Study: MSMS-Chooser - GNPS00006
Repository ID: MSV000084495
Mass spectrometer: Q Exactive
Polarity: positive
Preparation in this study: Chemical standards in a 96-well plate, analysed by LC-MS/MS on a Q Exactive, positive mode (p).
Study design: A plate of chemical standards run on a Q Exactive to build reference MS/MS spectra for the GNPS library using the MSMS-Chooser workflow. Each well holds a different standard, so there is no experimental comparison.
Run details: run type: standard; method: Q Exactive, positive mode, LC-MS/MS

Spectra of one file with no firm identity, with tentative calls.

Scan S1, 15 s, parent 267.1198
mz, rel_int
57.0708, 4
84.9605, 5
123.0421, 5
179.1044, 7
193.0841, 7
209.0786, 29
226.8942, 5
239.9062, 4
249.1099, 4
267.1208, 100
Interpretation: Best ion formula, uncertain: C12H20NaO5+. The call may need more than this one scan.
Peaks:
- 57.0708 C4H9+
- 123.0421 C5H8NaO2+
- 179.1044 C9H16NaO2+ loss of C3H4O3
- 193.0841 C9H14NaO3+ loss of C3H6O2
- 209.0786 C9H14NaO4+ loss of C3H6O
- 249.1099 C12H18NaO4+ loss of H2O
- 267.1208 precursor

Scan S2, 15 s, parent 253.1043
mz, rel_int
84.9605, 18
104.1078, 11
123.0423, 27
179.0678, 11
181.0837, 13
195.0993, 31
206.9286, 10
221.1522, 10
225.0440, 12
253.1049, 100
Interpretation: Best ion formula, uncertain: C11H18NaO5+. The call may need more than this one scan.
Peaks:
- 123.0423 C5H8NaO2+
- 179.0678 C8H12NaO3+ loss of C3H6O2
- 181.0837 C8H14NaO3+ loss of C3H4O2
- 195.0993 C9H16NaO3+ loss of C2H2O2
- 253.1049 precursor

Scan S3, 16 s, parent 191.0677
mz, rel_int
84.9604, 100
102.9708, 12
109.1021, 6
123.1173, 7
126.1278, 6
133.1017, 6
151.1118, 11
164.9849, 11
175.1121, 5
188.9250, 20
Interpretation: Ion formula C9H12NaO3+; adduct and structure open. This ion alone may not settle the call. Some main peaks are unassigned, so the spectrum may be mixed.

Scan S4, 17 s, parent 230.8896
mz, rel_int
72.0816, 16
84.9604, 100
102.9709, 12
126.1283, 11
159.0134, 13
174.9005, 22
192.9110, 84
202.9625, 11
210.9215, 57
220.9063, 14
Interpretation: Reads as inorganic or metal-containing ion.
